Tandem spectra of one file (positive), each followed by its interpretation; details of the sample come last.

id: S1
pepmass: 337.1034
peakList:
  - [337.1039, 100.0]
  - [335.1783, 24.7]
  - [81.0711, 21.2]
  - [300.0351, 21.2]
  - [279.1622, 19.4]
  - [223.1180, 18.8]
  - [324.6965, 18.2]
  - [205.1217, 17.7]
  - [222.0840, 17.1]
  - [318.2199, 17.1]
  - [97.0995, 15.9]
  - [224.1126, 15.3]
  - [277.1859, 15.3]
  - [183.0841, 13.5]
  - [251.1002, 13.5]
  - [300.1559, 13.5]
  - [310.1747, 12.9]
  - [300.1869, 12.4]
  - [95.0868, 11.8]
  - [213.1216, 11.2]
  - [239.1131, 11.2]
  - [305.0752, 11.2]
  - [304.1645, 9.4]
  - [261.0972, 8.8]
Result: Ion formula probably C18H18NaO5+. This ion alone may not settle the call. Some main peaks are unassigned, so the spectrum may be mixed. Eluted at 4.3 min.

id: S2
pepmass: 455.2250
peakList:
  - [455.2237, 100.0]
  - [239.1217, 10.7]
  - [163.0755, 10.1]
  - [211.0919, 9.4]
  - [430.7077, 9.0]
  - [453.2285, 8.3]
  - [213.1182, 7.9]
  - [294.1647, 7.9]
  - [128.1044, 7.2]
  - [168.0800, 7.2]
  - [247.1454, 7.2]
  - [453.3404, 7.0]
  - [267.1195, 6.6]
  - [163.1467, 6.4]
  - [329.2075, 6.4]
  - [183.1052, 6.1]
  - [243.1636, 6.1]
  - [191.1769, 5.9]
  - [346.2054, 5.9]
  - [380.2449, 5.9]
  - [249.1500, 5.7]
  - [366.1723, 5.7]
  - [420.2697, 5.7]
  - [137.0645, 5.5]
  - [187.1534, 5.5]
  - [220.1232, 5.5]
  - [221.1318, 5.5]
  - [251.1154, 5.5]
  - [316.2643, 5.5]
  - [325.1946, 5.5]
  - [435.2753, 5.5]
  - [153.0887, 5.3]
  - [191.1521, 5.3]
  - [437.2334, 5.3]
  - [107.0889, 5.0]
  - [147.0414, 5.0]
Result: Ion formula probably C21H36NaO9+. This ion alone may not settle the call. Eluted at 4.3 min.

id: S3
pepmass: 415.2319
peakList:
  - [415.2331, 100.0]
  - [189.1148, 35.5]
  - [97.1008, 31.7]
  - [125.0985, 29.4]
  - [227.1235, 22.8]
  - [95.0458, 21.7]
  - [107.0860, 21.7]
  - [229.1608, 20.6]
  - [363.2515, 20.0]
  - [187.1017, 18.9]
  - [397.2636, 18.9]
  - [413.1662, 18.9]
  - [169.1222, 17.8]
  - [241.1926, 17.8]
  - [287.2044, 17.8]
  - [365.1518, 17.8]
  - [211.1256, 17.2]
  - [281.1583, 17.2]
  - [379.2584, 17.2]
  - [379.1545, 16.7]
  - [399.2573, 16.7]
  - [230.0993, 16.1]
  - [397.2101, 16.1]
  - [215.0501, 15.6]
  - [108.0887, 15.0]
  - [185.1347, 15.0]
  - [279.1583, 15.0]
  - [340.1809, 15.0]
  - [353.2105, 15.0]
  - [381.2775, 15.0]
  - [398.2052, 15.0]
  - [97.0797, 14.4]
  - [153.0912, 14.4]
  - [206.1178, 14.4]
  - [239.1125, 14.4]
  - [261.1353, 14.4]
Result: Ion formula probably C21H35O8+. This scan alone may not settle the call. Some main peaks are unassigned, so the spectrum may be mixed. Eluted at 4.3 min.

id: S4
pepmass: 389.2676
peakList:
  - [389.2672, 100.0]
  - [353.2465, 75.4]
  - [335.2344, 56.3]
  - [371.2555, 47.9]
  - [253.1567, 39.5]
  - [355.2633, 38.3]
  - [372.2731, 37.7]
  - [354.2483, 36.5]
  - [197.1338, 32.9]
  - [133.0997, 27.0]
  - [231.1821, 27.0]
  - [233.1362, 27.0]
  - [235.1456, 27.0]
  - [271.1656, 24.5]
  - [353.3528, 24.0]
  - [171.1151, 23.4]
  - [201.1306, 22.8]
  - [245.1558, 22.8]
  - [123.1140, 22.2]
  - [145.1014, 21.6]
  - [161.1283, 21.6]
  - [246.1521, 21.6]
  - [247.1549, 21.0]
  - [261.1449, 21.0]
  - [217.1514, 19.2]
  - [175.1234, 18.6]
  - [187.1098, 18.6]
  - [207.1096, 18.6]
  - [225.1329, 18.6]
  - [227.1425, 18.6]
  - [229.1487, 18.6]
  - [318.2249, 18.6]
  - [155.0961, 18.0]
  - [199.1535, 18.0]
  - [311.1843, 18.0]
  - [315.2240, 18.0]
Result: The ion is C24H37O4+. Some main peaks are unassigned, so the spectrum may be mixed. Eluted at 4.3 min.

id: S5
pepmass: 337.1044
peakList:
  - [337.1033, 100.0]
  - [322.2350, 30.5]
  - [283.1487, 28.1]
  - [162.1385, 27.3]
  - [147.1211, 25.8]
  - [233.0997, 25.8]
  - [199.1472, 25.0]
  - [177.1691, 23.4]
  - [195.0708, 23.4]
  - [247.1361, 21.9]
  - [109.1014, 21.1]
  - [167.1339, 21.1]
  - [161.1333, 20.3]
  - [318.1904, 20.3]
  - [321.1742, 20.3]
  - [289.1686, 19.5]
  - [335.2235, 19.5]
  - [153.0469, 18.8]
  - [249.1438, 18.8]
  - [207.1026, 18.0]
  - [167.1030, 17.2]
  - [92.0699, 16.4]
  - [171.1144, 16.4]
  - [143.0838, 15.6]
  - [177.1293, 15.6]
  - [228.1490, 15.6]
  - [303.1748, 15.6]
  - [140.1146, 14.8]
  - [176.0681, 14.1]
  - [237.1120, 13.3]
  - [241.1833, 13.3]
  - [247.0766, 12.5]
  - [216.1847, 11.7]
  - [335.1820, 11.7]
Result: Ion formula probably C18H18NaO5+. This ion alone may not settle the call. Some main peaks are unassigned, so the spectrum may be mixed. Eluted at 4.4 min.

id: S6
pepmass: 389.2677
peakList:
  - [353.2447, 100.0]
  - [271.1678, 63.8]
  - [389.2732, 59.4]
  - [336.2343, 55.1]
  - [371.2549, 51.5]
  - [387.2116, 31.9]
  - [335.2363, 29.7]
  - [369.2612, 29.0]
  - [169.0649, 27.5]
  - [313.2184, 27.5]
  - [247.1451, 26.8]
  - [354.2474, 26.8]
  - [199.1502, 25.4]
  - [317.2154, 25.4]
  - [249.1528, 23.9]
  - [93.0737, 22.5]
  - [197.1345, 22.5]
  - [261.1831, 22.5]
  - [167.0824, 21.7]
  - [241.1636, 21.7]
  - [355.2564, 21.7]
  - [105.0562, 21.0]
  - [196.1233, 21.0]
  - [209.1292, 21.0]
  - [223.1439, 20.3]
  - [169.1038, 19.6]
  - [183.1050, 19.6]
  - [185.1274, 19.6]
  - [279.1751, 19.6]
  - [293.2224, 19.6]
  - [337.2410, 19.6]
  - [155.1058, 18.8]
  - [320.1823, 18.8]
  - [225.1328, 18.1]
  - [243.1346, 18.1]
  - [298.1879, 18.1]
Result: Ion formula probably C24H37O4+. Eluted at 4.4 min.

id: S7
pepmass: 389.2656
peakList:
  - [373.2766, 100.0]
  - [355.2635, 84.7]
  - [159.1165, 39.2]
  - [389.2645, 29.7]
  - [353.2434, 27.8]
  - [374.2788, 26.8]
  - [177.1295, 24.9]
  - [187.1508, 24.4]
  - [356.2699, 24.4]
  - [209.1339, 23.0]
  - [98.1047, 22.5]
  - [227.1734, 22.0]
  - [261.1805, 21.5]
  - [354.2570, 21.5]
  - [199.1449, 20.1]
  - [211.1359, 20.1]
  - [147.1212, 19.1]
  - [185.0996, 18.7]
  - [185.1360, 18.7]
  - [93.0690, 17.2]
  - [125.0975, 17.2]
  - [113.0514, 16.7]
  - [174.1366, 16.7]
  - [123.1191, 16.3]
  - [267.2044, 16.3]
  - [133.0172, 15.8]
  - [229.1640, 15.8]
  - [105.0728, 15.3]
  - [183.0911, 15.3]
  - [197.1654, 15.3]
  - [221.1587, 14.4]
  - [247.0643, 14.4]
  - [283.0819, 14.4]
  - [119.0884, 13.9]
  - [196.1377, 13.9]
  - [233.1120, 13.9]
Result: Ion formula probably C24H37O4+. This scan alone may not settle the call. Some main peaks are unassigned, so the spectrum may be mixed. Eluted at 4.4 min.

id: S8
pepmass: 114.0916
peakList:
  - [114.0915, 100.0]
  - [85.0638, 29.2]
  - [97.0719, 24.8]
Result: Ion formula probably C6H12NO+. This scan alone may not settle the call. (p = 0.88). Eluted at 4.4 min.
Fragment ions: 114.0915: C6H12NO+ precursor | 85.0638: C5H9O+ (loss of CH3N)

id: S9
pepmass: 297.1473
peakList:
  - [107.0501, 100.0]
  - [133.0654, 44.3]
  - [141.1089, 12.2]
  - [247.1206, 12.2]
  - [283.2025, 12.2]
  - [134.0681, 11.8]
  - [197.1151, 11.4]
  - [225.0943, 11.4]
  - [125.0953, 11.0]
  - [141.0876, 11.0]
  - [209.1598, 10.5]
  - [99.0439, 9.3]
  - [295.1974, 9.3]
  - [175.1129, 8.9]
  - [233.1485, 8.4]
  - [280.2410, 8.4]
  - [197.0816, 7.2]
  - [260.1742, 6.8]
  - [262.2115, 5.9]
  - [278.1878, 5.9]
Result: C19H21O3+; most likely C19H20O3 as [M+H]+. No structure assigned. (p = 0.77). Eluted at 4.4 min.
Structure candidates for C19H20O3 [M+H]+, most likely first: Platyphyllenone, O=C(C=CCCc1ccc(O)cc1)CCc1ccc(O)cc1, p=18% | other, p=82%
Fragment ions: 197.1151: C11H17O3+ | 175.1129: C12H15O+ | 133.0654: C9H9O+ | 125.0953: C8H13O+ | 107.0501: C7H7O+ | 99.0439: C5H7O2+

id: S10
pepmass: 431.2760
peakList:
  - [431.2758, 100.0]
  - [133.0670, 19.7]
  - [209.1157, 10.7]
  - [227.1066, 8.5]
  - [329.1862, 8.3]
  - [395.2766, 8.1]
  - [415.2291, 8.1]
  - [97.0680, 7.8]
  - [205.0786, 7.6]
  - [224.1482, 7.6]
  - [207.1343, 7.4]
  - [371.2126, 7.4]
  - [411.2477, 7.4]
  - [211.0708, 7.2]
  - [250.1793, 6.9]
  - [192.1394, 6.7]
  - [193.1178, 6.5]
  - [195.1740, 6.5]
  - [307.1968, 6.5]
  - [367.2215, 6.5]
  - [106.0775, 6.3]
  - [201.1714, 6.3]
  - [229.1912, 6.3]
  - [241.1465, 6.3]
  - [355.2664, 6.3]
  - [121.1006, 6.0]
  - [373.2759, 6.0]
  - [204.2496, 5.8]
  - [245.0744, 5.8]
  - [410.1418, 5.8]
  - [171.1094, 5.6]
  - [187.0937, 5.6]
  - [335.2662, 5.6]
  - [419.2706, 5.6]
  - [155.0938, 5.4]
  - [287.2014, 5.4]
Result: The ion is C24H40NaO5+. This ion alone may not settle the call. Eluted at 4.4 min.

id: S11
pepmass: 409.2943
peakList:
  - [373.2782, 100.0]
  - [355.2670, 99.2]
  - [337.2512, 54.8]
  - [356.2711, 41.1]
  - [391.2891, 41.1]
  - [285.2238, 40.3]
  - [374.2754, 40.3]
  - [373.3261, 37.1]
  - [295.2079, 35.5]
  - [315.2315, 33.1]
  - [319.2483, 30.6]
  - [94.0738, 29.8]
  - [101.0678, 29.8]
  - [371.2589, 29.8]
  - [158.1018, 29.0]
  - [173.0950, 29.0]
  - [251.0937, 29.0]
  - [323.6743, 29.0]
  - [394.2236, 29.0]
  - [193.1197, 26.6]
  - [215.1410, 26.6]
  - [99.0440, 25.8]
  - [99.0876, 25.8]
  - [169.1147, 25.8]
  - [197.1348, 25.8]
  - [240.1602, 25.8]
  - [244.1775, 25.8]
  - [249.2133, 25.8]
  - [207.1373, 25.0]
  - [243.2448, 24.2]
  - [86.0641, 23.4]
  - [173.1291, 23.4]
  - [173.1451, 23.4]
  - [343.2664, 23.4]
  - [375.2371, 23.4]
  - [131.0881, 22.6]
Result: Ion formula probably C24H41O5+. Eluted at 4.5 min.

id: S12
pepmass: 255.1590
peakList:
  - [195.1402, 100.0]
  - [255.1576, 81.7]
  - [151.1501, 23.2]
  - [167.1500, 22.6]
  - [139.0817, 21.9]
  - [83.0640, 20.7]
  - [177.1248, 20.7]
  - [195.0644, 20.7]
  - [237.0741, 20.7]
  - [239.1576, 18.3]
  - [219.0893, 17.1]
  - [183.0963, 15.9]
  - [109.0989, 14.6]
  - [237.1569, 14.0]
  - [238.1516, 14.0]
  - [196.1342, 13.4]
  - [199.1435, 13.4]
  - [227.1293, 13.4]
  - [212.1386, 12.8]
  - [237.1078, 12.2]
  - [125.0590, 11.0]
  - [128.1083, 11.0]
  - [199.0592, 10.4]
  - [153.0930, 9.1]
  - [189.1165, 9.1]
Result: Ion formula probably C14H23O4+. This scan alone may not settle the call. Some main peaks are unassigned, so the spectrum may be mixed. Eluted at 4.5 min.

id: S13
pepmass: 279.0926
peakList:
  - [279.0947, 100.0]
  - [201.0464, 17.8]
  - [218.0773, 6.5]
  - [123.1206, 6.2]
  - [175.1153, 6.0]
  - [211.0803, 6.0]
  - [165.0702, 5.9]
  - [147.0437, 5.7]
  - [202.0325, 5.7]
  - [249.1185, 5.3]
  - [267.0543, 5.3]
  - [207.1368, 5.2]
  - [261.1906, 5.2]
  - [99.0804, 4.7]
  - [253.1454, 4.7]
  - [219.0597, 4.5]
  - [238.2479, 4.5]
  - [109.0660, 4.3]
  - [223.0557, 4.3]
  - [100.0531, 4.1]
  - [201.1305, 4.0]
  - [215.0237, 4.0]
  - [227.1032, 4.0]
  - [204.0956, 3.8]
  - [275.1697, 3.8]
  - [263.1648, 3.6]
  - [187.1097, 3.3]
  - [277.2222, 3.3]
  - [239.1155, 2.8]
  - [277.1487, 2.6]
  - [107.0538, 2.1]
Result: Ion formula probably C18H16OP+. This scan alone may not settle the call. Eluted at 4.5 min.

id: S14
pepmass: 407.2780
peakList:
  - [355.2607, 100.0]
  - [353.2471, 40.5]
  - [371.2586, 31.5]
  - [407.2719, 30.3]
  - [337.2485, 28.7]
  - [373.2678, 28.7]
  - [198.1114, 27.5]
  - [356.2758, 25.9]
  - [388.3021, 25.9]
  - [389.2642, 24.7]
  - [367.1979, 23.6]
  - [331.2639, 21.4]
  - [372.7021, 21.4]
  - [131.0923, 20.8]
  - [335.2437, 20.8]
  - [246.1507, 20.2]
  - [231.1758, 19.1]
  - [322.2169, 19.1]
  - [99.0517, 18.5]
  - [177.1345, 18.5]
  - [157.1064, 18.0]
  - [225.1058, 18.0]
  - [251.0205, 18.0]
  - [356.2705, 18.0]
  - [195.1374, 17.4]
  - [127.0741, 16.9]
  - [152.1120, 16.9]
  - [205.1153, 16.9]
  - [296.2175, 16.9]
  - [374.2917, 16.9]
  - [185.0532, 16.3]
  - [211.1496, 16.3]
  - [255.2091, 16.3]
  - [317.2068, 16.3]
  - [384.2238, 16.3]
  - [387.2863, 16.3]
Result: Ion formula probably C24H39O5+. Some main peaks are unassigned, so the spectrum may be mixed. Eluted at 4.6 min.

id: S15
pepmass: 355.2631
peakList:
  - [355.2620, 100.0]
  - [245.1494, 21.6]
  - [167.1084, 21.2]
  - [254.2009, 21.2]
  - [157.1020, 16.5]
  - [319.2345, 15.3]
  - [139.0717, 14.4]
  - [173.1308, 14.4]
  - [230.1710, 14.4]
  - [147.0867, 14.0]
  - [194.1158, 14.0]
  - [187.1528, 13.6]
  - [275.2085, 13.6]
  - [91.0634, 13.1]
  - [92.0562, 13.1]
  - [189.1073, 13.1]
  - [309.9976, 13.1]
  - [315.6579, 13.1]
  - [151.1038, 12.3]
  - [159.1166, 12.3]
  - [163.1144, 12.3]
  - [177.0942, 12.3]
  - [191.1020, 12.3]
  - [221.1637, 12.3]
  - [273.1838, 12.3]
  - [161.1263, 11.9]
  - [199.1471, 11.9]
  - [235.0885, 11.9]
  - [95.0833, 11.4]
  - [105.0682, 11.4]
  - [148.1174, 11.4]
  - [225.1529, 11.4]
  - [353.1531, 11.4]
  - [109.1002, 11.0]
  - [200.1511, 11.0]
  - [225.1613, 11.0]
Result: The ion is C24H35O2+. This ion alone may not settle the call. Some main peaks are unassigned, so the spectrum may be mixed. Eluted at 4.7 min.

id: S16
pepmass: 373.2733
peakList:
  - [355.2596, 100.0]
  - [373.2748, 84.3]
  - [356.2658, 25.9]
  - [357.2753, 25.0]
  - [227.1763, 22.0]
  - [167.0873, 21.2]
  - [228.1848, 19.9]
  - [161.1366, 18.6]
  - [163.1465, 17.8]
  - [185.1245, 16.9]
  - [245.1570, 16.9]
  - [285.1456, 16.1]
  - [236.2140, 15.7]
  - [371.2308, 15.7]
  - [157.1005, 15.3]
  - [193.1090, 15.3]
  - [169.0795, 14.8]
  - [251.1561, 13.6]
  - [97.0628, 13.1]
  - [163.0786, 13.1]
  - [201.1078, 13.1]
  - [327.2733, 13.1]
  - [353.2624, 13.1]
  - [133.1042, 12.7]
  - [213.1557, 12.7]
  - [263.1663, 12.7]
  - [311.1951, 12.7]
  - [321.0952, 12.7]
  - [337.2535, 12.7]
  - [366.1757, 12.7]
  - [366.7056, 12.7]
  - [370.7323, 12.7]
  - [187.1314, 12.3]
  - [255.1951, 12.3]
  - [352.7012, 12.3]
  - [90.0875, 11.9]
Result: Ion formula probably C24H37O3+. Eluted at 4.7 min.

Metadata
Species named by the depositors: Homo sapiens
Acquired on: maXis
This injection: time: Week 11; material: shirt swab; method: reverse phase C18, positive ESI, Maxis Impact II
Data set: Lululemon clothes study
Tags: clothes, beauty
MassIVE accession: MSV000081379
